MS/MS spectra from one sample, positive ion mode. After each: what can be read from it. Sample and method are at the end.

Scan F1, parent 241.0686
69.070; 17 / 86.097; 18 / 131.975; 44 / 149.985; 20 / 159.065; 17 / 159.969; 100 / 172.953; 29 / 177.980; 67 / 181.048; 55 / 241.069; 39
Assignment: Neutral losses: C2H4O2 to 181.048. By mass alone: 69.070 C5H9+. tR 0.2 min.

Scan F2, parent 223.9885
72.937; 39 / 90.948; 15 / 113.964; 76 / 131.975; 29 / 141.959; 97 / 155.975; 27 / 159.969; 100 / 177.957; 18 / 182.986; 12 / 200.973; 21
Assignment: Reads as inorganic or metal-containing ion. (p = 0.80). tR 0.2 min.

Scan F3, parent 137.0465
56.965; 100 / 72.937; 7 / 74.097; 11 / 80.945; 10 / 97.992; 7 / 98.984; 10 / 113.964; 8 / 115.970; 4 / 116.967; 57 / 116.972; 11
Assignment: Tentative composition C5H5N4O+. This scan alone may not settle the call. Much of the strong signal is not assigned to this ion. tR 0.2 min.

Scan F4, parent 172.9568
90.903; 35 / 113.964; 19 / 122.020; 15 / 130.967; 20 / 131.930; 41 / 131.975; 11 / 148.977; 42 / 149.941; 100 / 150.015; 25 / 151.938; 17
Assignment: Reads as inorganic or metal-containing ion. (p = 0.80). tR 0.2 min.

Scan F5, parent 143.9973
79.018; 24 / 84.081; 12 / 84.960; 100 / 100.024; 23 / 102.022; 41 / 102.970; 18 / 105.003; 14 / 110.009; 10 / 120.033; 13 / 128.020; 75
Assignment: By mass alone: 79.018 C5H3O+. tR 0.2 min.

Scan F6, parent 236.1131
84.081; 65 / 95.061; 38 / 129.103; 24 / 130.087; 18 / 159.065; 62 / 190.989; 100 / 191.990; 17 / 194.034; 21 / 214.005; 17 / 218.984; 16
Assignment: Tentative composition C9H18NO6+. Much of the strong signal is not assigned to this ion. tR 0.2 min.

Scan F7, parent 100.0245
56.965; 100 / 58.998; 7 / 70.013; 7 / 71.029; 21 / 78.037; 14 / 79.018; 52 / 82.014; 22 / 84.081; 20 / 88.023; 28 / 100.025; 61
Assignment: Neutral losses: H2O to 82.014. tR 0.2 min.

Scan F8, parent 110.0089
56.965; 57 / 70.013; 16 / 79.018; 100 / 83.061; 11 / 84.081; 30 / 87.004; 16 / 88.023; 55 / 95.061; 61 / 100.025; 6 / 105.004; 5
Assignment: No annotation. tR 0.2 min.

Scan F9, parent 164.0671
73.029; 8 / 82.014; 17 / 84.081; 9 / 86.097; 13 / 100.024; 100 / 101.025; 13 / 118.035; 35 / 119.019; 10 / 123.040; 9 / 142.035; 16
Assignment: Reads as magnesium adduct ion (MgC6H10N3O+). This scan alone may not settle the call. (p = 0.85). tR 0.3 min.

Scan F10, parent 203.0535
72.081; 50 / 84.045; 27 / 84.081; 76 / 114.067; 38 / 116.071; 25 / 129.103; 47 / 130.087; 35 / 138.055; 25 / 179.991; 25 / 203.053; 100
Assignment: By mass alone: 138.055 C7H8NO2+, 84.045 C4H6NO+. tR 0.3 min.

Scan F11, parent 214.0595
70.065; 46 = C4H8N+ loss of C2H5KN2O3 / 72.081; 79 = C4H10N+ loss of C2H3KN2O3 / 84.081; 100 = C5H10N+ loss of CH3KN2O3 / 86.097; 68 = C5H12N+ loss of CHKN2O3 / 102.092; 37 = C5H12NO+ loss of CHKN2O2 / 110.072; 41 = C5H8N3+ loss of CH5KO3 / 114.067; 38 = C4H8N3O+ loss of C2H5KO2 / 123.092; 69 / 170.030; 53 / 173.042; 77
Assignment: [M+K]+ of C6H13N3O3; best candidate, uncertain: Citrulline, NC(=O)NCCCC(N)C(=O)O. This spectrum alone may not be enough to confirm it. (p = 0.52). tR 0.3 min.
Possible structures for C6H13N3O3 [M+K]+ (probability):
  Citrulline, NC(=O)NCCCC(N)C(=O)O (52%)
  other (48%)

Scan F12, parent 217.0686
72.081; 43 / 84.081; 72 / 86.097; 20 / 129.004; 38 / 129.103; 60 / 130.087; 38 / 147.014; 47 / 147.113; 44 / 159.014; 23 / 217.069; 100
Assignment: Unknown. tR 0.3 min.

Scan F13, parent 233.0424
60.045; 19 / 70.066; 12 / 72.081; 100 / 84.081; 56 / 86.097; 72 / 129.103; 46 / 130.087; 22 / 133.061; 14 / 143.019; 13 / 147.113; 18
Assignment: By mass alone: 84.081 C5H10N+, 72.081 C4H10N+, 70.066 C4H8N+, 60.045 C2H6NO+. tR 0.3 min.

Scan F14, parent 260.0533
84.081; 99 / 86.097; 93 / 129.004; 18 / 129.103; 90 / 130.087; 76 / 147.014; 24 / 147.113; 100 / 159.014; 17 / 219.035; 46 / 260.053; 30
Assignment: Tentative composition C6H15NO8P+. This spectrum alone may not be enough to confirm it. tR 0.3 min.

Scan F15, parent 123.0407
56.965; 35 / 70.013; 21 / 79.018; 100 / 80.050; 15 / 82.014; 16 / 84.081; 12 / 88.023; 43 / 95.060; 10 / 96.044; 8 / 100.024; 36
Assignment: Reads as magnesium adduct ion (MgC4H7N2O+). This scan alone may not settle the call. (p = 0.73). tR 0.3 min.

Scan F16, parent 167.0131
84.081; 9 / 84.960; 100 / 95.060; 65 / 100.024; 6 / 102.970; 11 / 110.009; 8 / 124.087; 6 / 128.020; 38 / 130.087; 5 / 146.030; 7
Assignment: Reads as calcium adduct ion (CaC5H7N2O2+). This scan alone may not settle the call. (p = 0.84). tR 0.3 min.

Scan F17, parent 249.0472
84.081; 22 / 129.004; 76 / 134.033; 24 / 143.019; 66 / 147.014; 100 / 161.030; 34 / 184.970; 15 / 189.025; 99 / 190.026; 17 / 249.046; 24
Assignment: Unassigned. tR 0.3 min.

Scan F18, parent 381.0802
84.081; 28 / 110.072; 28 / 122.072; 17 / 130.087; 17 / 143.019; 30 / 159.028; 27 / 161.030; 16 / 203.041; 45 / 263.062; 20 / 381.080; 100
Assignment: By mass alone: 130.087 C6H12NO2+, 122.072 C6H8N3+, 110.072 C5H8N3+, 84.081 C5H10N+. tR 0.3 min.

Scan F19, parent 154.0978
82.014; 5 / 95.060; 100 = C5H7N2+ (*CCc1c[nH]cn1) / 96.064; 5 / 100.024; 11 / 110.072; 9 = C5H8N3+ loss of C2H4O / 112.087; 29 = C5H10N3+ loss of C2H2O / 118.035; 3 / 136.087; 20 = C7H10N3+ loss of H2O / 137.071; 10 = C7H9N2O+ loss of NH3 / 154.098; 33 = precursor
Assignment: [M+H]+ of C7H11N3O, probably N-Acetylhistamine, CC(=O)NCCc1c[nH]cn1. (p = 0.72). tR 0.3 min.
Possible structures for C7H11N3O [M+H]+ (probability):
  N-Acetylhistamine, CC(=O)NCCc1c[nH]cn1 (72%)
  other (28%)

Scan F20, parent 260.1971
72.081; 9 = C4H10N+ loss of C8H16N2O3 / 84.045; 8 = C4H6NO+ loss of C8H20N2O2 / 84.081; 100 = C5H10N+ loss of C7H16N2O3 / 86.097; 83 = C5H12N+ loss of C7H14N2O3 / 129.103; 60 = C6H13N2O+ loss of C6H13NO2 / 130.050; 29 = C5H8NO3+ loss of C7H18N2 / 130.087; 46 = C6H12NO2+ loss of C6H14N2O / 147.077; 50 = C5H11N2O3+ loss of C7H15N / 147.113; 62 = C6H15N2O2+ loss of C6H11NO / 260.197; 24 = precursor
Assignment: C12H26N3O3+; most likely C12H25N3O3 as [M+H]+. No structure assigned. (p = 0.95). tR 0.3 min.
Possible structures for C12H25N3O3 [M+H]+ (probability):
  isoleucyl-lysine, CCC(C)C(N)C(=O)NC(CCCCN)C(=O)O (20%)
  leucyllysine, CC(C)CC(N)C(=O)NC(CCCCN)C(=O)O (12%)
  other (68%)

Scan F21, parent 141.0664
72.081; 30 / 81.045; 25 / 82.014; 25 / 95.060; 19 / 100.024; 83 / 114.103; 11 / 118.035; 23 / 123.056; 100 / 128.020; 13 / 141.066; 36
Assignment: [M+H]+ of C6H8N2O2, probably imidazole propionate, O=C(O)CCc1c[nH]cn1. Much of the strong signal is not assigned to this ion. tR 0.3 min.

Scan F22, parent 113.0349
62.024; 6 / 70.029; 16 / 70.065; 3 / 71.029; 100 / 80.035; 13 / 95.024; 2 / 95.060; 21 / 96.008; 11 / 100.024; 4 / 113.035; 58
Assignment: C4H5N2O2+; most likely C4H4N2O2 as [M+H]+. No structure assigned. Much of the strong signal is not assigned to this ion. tR 0.3 min.

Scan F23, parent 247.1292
72.081; 20 = C4H10N+ loss of C6H9NO5 / 84.045; 8 = C4H6NO+ loss of C6H13NO4 / 84.081; 5 = C5H10N+ loss of C5H9NO5 / 86.097; 100 = C5H12N+ loss of C5H7NO5 / 87.100; 6 / 118.087; 8 = C5H12NO2+ loss of C5H7NO3 / 129.103; 5 = C6H13N2O+ loss of C4H6O4 / 183.113; 15 = C9H15N2O2+ loss of CH2O2 + H2O / 229.119; 7 = C10H17N2O4+ loss of H2O / 247.129; 4 = precursor
Assignment: C10H19N2O5+; most likely C10H18N2O5 as [M+H]+. No structure assigned. Class: Carboxylic acids and derivatives. (p = 1.00). tR 0.4 min.
Possible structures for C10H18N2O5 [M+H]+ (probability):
  Ile-Asp, CCC(C)C(N)C(=O)NC(CC(=O)O)C(=O)O (13%)
  Leu-Asp, CC(C)CC(N)C(=O)NC(CC(=O)O)C(=O)O (11%)
  Asp-Ile, CCC(C)C(NC(=O)C(N)CC(=O)O)C(=O)O (7%)
  other (69%)

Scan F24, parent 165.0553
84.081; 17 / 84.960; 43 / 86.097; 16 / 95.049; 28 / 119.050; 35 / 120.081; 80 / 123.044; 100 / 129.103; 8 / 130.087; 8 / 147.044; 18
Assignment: Neutral losses: H2O to 147.044, C2H2O to 123.044, CH2O2 to 119.050. By mass alone: 130.087 C6H12NO2+, 123.044 C7H7O2+, 95.049 C6H7O+, 86.097 C5H12N+. tR 0.4 min.

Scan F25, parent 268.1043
84.081; 3 / 86.097; 4 / 110.072; 16 = C5H8N3+ loss of C5H6N2O4 / 132.102; 2 / 136.062; 100 = C5H6N5+ protonated adenine / 137.046; 62 = C5H5N4O+ loss of C5H9NO3 / 138.050; 3 / 152.057; 24 = C5H6N5O+ loss of C5H8O3 / 156.077; 2 / 268.105; 5 = precursor
Assignment: [M+H]+ of C10H13N5O4, probably Adenosine, Nc1ncnc2c1ncn2C1OC(CO)C(O)C1O. (p = 0.79). tR 0.4 min.
Possible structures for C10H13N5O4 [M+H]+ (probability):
  Adenosine, Nc1ncnc2c1ncn2C1OC(CO)C(O)C1O (79%)
  other (21%)

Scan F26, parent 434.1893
70.065; 10 = C4H8N+ / 72.081; 27 = C4H10N+ / 112.112; 7 = C7H14N+ / 127.087; 22 = C6H11N2O+ / 169.097; 50 = C8H13N2O2+ / 201.070; 31 / 306.131; 7 = C12H24N3O2S2+ loss of C5H8N2O2 / 323.157; 13 = C12H27N4O2S2+ loss of C5H5NO2 / 416.179; 7 = C17H30N5O3S2+ loss of H2O / 434.189; 100 = precursor
Assignment: C17H32N5O4S2+; most likely C17H31N5O4S2 as [M+H]+. No structure assigned. (p = 0.87). tR 0.4 min.

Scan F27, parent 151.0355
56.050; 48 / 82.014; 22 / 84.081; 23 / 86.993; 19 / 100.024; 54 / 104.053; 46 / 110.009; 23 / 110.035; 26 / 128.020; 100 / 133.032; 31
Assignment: Reads as magnesium adduct ion (MgC5H7N2O2+). This scan alone may not settle the call. (p = 0.77). tR 0.4 min.

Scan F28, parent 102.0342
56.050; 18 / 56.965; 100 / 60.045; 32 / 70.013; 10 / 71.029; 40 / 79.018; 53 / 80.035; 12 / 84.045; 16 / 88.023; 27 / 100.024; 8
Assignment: Not annotated. tR 0.4 min.

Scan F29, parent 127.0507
82.065; 17 / 84.045; 10 = C4H6NO+ loss of HNCO / 84.081; 8 / 86.060; 4 / 86.097; 4 / 100.024; 6 / 105.004; 5 / 109.040; 7 = C5H5N2O+ loss of H2O / 110.024; 27 = C5H4NO2+ loss of NH3 / 127.051; 100 = precursor
Assignment: [M+H]+ of C5H6N2O2, probably Thymine, Cc1cnc(O)nc1O. Class: Diazines. (p = 0.85). tR 0.4 min.
Possible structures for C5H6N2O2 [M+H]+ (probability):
  Thymine, Cc1cnc(O)nc1O (85%)
  other (15%)

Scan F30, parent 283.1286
70.065; 23 = C4H8N+ / 74.060; 100 = C3H8NO+ / 84.081; 16 = C5H10N+ loss of C8H9NO5 / 120.081; 19 = C8H10N+ loss of C5H9NO5 / 136.062; 36 / 136.076; 32 = C8H10NO+ loss of C5H9NO4 / 152.057; 42 / 153.041; 43 / 165.055; 24 = C9H9O3+ loss of C4H10N2O2 / 182.082; 49 = C9H12NO3+ loss of C4H7NO2
Assignment: Tentatively Thr-Tyr, CC(O)C(N)C(=O)NC(Cc1ccc(O)cc1)C(=O)O or a related isomer (C13H18N2O5, [M+H]+). Class: Carboxylic acids and derivatives. (p = 0.59). tR 0.5 min.
Possible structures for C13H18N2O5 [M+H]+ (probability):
  Thr-Tyr, CC(O)C(N)C(=O)NC(Cc1ccc(O)cc1)C(=O)O (59%)
  other (41%)

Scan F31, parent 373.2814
70.065; 10 = C4H8N+ / 72.081; 12 = C4H10N+ / 84.081; 26 = C5H10N+ / 86.097; 100 = C5H12N+ / 129.103; 27 = C6H13N2O+ / 130.087; 28 = C6H12NO2+ / 147.113; 47 = C6H15N2O2+ / 199.181; 24 = C11H23N2O+ loss of C7H14N2O3 / 260.197; 8 = C12H26N3O3+ loss of C6H11NO / 373.281; 16 = precursor
Assignment: Tentatively leucylisoleucyllysine, CCC(C)C(NC(=O)C(N)CC(C)C)C(=O)NC(CCCCN)C(=O)O or a related isomer (C18H36N4O4, [M+H]+). (p = 0.52). tR 0.5 min.

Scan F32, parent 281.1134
70.065; 7 = C4H8N+ / 72.081; 7 = C4H10N+ / 74.060; 14 = C3H8NO+ / 84.081; 10 = C5H10N+ loss of C8H7NO5 / 86.097; 11 = C5H12N+ loss of C8H5NO5 / 120.081; 100 = C8H10N+ loss of C5H7NO5 / 121.084; 10 / 136.062; 13 / 150.078; 21 / 182.082; 7 = C9H12NO3+ loss of C4H5NO2
Assignment: [M+H]+ of C13H16N2O5; probably H-phe-asp-oh, NC(Cc1ccccc1)C(=O)NC(CC(=O)O)C(=O)O or a near isomer. (p = 0.71). tR 0.5 min.
Possible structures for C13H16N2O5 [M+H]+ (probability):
  H-phe-asp-oh, NC(Cc1ccccc1)C(=O)NC(CC(=O)O)C(=O)O (71%)
  other (29%)

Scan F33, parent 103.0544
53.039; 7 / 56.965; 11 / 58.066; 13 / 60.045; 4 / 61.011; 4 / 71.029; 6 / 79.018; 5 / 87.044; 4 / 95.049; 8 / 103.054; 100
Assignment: Tentative composition C8H7+. This spectrum alone may not be enough to confirm it. tR 0.5 min.

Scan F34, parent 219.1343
60.045; 100 = C2H6NO+ loss of C7H13NO3 / 72.081; 8 = C4H10N+ loss of C5H9NO4 / 86.097; 86 = C5H12N+ loss of C4H7NO4 / 87.055; 8 = C3H7N2O+ loss of C6H12O3 / 128.107; 6 = C7H14NO+ loss of C2H5NO3 / 132.102; 85 = C6H14NO2+ loss of C3H5NO2 / 173.129; 70 = C8H17N2O2+ loss of CH2O2 / 174.132; 6 / 201.124; 8 = C9H17N2O3+ loss of H2O / 219.134; 15 = precursor
Assignment: C9H19N2O4+; most likely C9H18N2O4 as [M+H]+. No structure assigned. (p = 0.98). tR 0.5 min.
Possible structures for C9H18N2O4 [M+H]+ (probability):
  Serylleucine, CC(C)CC(NC(=O)C(N)CO)C(=O)O (30%)
  Ser-Ile, CCC(C)C(NC(=O)C(N)CO)C(=O)O (13%)
  other (57%)

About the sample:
Source: Mus musculus
Acquired on: Q-Exactive
Material: feces
Study: assorted dataset
